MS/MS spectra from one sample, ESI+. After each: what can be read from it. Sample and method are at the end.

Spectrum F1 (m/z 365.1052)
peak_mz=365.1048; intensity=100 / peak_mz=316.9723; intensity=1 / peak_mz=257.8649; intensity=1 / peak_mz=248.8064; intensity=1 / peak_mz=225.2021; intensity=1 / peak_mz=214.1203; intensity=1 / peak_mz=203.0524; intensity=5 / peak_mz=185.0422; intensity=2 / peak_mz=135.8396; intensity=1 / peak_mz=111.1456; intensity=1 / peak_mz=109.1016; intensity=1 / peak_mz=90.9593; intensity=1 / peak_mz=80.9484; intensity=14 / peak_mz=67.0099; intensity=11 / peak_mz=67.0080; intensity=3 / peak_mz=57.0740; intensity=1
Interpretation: Neutral losses: C6H10O5 to 203.0524, C6H12O6 to 185.0422. Small ions: 109.1016 C8H13+. tR 1171 s.

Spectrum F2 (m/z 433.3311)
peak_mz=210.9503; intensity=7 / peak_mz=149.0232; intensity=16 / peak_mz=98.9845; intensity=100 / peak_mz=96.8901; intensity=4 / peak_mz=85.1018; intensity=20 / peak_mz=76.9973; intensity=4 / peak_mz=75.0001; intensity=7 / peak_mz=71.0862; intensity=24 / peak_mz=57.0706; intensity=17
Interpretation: Small ions: 85.1018 C6H13+, 71.0862 C5H11+, 57.0706 C4H9+. tR 1160 s.

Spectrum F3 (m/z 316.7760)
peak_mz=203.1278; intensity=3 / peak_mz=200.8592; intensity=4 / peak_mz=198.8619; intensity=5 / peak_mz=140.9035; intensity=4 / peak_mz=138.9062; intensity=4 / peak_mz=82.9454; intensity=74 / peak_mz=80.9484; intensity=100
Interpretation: Likely inorganic or metal-containing ion. Confidence 0.80. tR 1180 s.

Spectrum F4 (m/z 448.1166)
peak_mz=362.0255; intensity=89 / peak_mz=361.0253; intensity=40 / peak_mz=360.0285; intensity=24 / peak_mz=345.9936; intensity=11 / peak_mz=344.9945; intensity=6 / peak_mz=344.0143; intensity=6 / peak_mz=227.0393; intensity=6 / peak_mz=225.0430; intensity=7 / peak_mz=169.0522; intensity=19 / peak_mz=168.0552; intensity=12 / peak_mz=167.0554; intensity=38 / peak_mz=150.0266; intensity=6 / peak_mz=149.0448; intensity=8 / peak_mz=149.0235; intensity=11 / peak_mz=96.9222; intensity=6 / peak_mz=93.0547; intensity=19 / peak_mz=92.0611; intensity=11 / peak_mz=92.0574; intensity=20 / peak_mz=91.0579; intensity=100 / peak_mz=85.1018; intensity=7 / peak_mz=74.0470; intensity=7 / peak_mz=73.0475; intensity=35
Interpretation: Likely metal adduct ion. Confidence 0.54. tR 1190 s.

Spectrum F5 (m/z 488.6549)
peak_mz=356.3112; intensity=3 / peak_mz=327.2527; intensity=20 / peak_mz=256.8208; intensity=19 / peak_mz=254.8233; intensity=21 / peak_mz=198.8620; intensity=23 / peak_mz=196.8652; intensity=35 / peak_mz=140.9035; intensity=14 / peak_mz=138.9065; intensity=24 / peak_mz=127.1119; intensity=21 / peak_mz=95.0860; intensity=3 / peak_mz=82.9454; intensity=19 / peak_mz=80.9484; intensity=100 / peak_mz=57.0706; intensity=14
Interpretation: Likely inorganic or metal-containing ion. Confidence 0.80. tR 1161 s.

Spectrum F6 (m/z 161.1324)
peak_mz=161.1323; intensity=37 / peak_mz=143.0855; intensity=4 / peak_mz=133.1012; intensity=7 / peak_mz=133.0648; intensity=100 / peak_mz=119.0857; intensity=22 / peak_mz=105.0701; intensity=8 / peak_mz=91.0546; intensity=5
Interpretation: The ion is C12H17+. tR 1174 s.

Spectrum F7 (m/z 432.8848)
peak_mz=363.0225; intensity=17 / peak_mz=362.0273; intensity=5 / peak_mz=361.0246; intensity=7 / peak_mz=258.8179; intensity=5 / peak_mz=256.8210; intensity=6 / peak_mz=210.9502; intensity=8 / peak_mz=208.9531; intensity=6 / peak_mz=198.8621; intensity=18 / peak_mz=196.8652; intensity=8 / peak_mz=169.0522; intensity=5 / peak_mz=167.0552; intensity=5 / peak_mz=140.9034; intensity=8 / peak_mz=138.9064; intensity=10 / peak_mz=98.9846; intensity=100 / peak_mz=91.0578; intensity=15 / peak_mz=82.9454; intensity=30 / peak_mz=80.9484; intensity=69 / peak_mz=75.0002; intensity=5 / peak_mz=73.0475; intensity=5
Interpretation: Likely inorganic or metal-containing ion. Confidence 0.80. tR 1193 s.

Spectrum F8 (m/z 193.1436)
peak_mz=193.1414; intensity=11 / peak_mz=175.1481; intensity=21 / peak_mz=175.1119; intensity=11 / peak_mz=161.0961; intensity=11 / peak_mz=151.1114; intensity=4 / peak_mz=147.1166; intensity=13 / peak_mz=135.1169; intensity=11 / peak_mz=133.1012; intensity=15 / peak_mz=119.0859; intensity=11 / peak_mz=109.1015; intensity=12; id=C8H13+ / peak_mz=109.0650; intensity=8; id=C7H9O+ / peak_mz=107.0858; intensity=7; id=C8H11+ / peak_mz=105.0700; intensity=6; id=C8H9+ / peak_mz=95.0859; intensity=9; id=C7H11+ / peak_mz=93.0703; intensity=7; id=C7H9+ / peak_mz=82.9454; intensity=4 / peak_mz=81.0704; intensity=10; id=C6H9+ / peak_mz=80.9483; intensity=7 / peak_mz=71.0498; intensity=4 / peak_mz=66.9859; intensity=13 / peak_mz=59.0499; intensity=100; id=C3H7O+ / peak_mz=57.0342; intensity=8; id=C3H5O+
Interpretation: Tentative composition C9H21O4+. Confidence 0.55. tR 1151 s.
Possible structures for C9H20O4 [M+H]+ (probability): 0.39 2-[2-(2-hydroxypropoxy)propoxy]propan-1-ol, CC(O)COC(C)COC(C)CO; 0.61 other

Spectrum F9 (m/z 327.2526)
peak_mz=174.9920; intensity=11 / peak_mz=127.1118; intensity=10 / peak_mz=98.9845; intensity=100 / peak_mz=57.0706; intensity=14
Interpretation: The ion is C19H35O4+. Possibly formed in the source. Some main peaks are unassigned, so the spectrum may be mixed. tR 1167 s.

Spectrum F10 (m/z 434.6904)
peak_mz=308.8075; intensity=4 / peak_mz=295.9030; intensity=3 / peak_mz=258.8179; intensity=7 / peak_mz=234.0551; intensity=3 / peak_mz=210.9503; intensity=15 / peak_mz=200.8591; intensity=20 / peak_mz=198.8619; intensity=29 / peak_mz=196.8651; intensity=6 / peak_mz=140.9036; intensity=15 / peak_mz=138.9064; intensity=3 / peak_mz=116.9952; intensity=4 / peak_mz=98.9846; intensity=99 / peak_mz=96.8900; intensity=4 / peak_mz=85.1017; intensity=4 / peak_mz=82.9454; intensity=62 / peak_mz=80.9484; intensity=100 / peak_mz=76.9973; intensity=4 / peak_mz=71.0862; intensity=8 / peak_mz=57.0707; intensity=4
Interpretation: Likely inorganic or metal-containing ion. Confidence 0.80. tR 1161 s.

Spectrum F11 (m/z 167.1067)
peak_mz=167.1065; intensity=80; id=C10H15O2+ (precursor) / peak_mz=149.1324; intensity=24 / peak_mz=149.0960; intensity=42; id=C10H13O+ / peak_mz=149.0232; intensity=100 / peak_mz=139.1115; intensity=11; id=C9H15O+ / peak_mz=139.0754; intensity=13; id=C8H11O2+ / peak_mz=125.0962; intensity=20; id=C8H13O+ / peak_mz=125.0597; intensity=9; id=C7H9O2+ / peak_mz=121.1013; intensity=49; id=C9H13+ / peak_mz=121.0651; intensity=12; id=C8H9O+ / peak_mz=111.0808; intensity=16; id=C7H11O+ / peak_mz=109.0650; intensity=13; id=C7H9O+ / peak_mz=107.0859; intensity=69; id=C8H11+ / peak_mz=107.0495; intensity=31; id=C7H7O+ / peak_mz=97.0652; intensity=12; id=C6H9O+ / peak_mz=95.0859; intensity=10; id=C7H11+ / peak_mz=93.0703; intensity=23; id=C7H9+ / peak_mz=83.0861; intensity=14; id=C6H11+ / peak_mz=81.0703; intensity=10; id=C6H9+ / peak_mz=79.0547; intensity=10; id=C6H7+ / peak_mz=69.0704; intensity=9; id=C5H9+ / peak_mz=57.0343; intensity=13; id=C3H5O+
Interpretation: Ion C10H15O2+, likely [M+H]+ of C10H14O2; structure open. Confidence 0.78. tR 1183 s.

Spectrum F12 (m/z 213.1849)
peak_mz=213.1847; intensity=19; id=C13H25O2+ (precursor) / peak_mz=195.1743; intensity=7; id=C13H23O+ / peak_mz=195.1378; intensity=9 / peak_mz=177.1637; intensity=12; id=C13H21+ / peak_mz=149.1325; intensity=8; id=C11H17+ / peak_mz=135.1168; intensity=12; id=C10H15+ / peak_mz=131.0815; intensity=7 / peak_mz=121.1014; intensity=9 / peak_mz=111.0806; intensity=7; id=C7H11O+ / peak_mz=109.1015; intensity=8; id=C8H13+ / peak_mz=107.0858; intensity=8; id=C8H11+ / peak_mz=99.0808; intensity=6; id=C6H11O+ / peak_mz=97.1017; intensity=11; id=C7H13+ / peak_mz=96.9221; intensity=8 / peak_mz=95.0859; intensity=13; id=C7H11+ / peak_mz=93.0703; intensity=10; id=C7H9+ / peak_mz=88.0762; intensity=100 / peak_mz=85.0653; intensity=12; id=C5H9O+ / peak_mz=83.0860; intensity=18; id=C6H11+ / peak_mz=81.0705; intensity=13; id=C6H9+ / peak_mz=69.0704; intensity=13; id=C5H9+ / peak_mz=57.0707; intensity=10; id=C4H9+
Interpretation: Ion C13H25O2+, likely [M+H]+ of C13H24O2; structure open. Confidence 0.88. tR 1180 s.

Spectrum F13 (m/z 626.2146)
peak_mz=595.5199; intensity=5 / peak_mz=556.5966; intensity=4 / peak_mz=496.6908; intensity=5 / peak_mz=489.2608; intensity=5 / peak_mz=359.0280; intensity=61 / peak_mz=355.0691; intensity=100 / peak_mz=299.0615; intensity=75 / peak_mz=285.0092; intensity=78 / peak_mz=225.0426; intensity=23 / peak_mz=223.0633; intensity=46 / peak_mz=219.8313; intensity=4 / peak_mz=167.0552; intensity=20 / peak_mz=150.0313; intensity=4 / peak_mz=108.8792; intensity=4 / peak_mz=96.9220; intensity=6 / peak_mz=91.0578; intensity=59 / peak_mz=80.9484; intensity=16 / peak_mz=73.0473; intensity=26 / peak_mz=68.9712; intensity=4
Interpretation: Likely siloxane background ion. Confidence 0.95. tR 1180 s.

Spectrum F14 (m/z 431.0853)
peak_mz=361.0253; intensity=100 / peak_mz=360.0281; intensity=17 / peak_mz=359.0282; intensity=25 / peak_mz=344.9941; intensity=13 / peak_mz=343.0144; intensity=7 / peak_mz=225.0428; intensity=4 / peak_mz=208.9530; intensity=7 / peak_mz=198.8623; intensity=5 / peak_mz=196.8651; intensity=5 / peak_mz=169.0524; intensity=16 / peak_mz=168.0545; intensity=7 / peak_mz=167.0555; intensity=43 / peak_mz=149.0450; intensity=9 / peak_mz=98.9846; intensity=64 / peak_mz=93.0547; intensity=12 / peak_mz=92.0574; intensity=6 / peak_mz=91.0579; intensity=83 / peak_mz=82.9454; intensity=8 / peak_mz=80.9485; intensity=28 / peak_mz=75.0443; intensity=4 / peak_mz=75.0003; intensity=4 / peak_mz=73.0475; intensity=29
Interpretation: Small ions: 149.0450 C5H9O5+, 93.0547 C3H9O3+. tR 1193 s.

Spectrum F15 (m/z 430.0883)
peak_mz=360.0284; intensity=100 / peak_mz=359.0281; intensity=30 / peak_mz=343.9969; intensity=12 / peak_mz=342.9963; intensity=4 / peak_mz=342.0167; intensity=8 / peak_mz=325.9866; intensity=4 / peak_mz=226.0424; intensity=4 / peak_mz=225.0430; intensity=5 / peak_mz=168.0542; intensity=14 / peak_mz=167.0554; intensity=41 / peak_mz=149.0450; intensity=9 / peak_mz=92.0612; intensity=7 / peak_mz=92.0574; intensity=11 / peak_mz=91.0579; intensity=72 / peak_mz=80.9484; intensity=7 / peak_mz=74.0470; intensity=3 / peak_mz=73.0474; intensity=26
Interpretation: Small ions: 149.0450 C5H9O5+. Formula candidates: C20H20N3O4S2+, score 0.20. tR 1193 s.

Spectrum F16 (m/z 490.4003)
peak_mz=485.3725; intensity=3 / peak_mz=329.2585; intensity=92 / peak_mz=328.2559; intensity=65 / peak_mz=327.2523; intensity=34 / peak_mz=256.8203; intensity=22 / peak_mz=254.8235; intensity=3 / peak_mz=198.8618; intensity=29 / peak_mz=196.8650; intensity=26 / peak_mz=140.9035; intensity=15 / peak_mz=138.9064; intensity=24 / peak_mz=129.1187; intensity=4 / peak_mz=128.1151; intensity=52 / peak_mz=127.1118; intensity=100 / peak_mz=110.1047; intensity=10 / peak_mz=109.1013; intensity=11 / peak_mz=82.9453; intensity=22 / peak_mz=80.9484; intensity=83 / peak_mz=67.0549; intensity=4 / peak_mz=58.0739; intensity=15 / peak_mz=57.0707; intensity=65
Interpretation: Tentative composition C27H54NO6+. What was isolated is the M+2 isotope of that ion. tR 1167 s.

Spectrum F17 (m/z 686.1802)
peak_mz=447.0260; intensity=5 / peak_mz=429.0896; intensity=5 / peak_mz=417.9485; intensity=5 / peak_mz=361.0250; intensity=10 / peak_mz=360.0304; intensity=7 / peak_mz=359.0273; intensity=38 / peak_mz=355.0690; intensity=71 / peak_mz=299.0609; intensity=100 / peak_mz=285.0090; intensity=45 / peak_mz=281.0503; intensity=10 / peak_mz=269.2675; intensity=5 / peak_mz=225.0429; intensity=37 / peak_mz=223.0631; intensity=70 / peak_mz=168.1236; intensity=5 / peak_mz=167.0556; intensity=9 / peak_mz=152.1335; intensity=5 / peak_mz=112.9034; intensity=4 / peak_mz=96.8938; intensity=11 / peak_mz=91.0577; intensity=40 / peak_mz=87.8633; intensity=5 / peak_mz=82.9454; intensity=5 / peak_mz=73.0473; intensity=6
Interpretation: Likely siloxane background ion. Confidence 0.95. tR 1174 s.

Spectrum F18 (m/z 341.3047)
peak_mz=341.3045; intensity=67; id=C21H41O3+ (precursor) / peak_mz=324.9843; intensity=7 / peak_mz=210.9127; intensity=6 / peak_mz=164.9204; intensity=23 / peak_mz=149.0961; intensity=31; id=C10H13O+ / peak_mz=135.1167; intensity=6; id=C10H15+ / peak_mz=123.1171; intensity=9; id=C9H15+ / peak_mz=111.1170; intensity=11; id=C8H15+ / peak_mz=109.1015; intensity=31; id=C8H13+ / peak_mz=99.0445; intensity=8; id=C5H7O2+ / peak_mz=97.1015; intensity=23; id=C7H13+ / peak_mz=95.0860; intensity=43; id=C7H11+ / peak_mz=91.0578; intensity=100 / peak_mz=89.0601; intensity=8 / peak_mz=85.1018; intensity=47; id=C6H13+ / peak_mz=83.0861; intensity=22; id=C6H11+ / peak_mz=81.0705; intensity=7; id=C6H9+ / peak_mz=73.0475; intensity=33 / peak_mz=71.0863; intensity=71; id=C5H11+ / peak_mz=69.0705; intensity=11; id=C5H9+ / peak_mz=57.0707; intensity=86; id=C4H9+ / peak_mz=57.0342; intensity=11; id=C3H5O+
Interpretation: The ion is C21H41O3+. Class: Glycerolipids. Confidence 1.00. tR 1157 s.

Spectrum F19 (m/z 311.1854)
peak_mz=255.1229; intensity=5; id=C13H19O5+ / peak_mz=237.1120; intensity=88; id=C13H17O4+ / peak_mz=209.1171; intensity=100; id=C12H17O3+ / peak_mz=181.0497; intensity=3 / peak_mz=149.1328; intensity=3 / peak_mz=109.1015; intensity=5; id=C8H13+ / peak_mz=97.1016; intensity=4 / peak_mz=95.0859; intensity=5; id=C7H11+ / peak_mz=83.0859; intensity=3 / peak_mz=82.9454; intensity=23 / peak_mz=80.9483; intensity=40 / peak_mz=57.0706; intensity=16; id=C4H9+
Interpretation: Tentative composition C17H27O5+. The call may need more than this one scan. Confidence 0.72. tR 1184 s.

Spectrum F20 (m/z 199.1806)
peak_mz=199.1804; intensity=46; id=C11H23N2O+ (precursor) / peak_mz=181.1587; intensity=8 / peak_mz=181.1223; intensity=10 / peak_mz=163.1480; intensity=13 / peak_mz=135.1168; intensity=10; id=C10H15+ / peak_mz=123.1170; intensity=7; id=C9H15+ / peak_mz=121.1013; intensity=9; id=C9H13+ / peak_mz=111.1171; intensity=27; id=C8H15+ / peak_mz=107.0859; intensity=9; id=C8H11+ / peak_mz=100.0760; intensity=25; id=C5H10NO+ / peak_mz=97.1017; intensity=9; id=C7H13+ / peak_mz=95.0859; intensity=9; id=C7H11+ / peak_mz=93.0703; intensity=9; id=C7H9+ / peak_mz=85.0652; intensity=7; id=C5H9O+ / peak_mz=83.0860; intensity=15; id=C6H11+ / peak_mz=82.9454; intensity=49 / peak_mz=81.0704; intensity=12; id=C6H9+ / peak_mz=80.9484; intensity=100 / peak_mz=74.0971; intensity=86; id=C4H12N+ / peak_mz=71.0498; intensity=8; id=C4H7O+ / peak_mz=69.0705; intensity=32; id=C5H9+ / peak_mz=57.0707; intensity=7; id=C4H9+
Interpretation: Tentative composition C11H23N2O+. The call may need more than this one scan. Confidence 0.74. tR 1177 s.

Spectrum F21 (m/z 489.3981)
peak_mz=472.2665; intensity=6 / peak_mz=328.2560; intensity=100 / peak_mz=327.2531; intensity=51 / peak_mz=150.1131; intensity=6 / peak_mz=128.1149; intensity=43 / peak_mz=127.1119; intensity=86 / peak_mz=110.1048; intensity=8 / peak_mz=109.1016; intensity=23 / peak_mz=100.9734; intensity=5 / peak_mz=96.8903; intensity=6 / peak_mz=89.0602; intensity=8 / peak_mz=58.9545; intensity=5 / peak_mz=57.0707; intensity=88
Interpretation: The ion is C27H54NO6+. What was isolated is the M+1 isotope of that ion. Confidence 0.98. tR 1177 s.

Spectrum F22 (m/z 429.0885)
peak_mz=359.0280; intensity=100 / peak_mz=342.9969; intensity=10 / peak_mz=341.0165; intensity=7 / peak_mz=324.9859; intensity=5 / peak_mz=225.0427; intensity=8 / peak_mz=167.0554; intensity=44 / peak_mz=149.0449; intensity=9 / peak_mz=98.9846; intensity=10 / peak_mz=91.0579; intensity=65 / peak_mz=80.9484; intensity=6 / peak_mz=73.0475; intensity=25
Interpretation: Likely siloxane background ion. Confidence 0.95. tR 1190 s.

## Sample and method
MS platform: Q Exactive
Sample metadata: run type: blank
Title: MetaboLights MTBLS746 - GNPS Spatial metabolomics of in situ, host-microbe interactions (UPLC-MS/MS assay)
Keywords: GNPS Metabolomics MetaboLights
Repository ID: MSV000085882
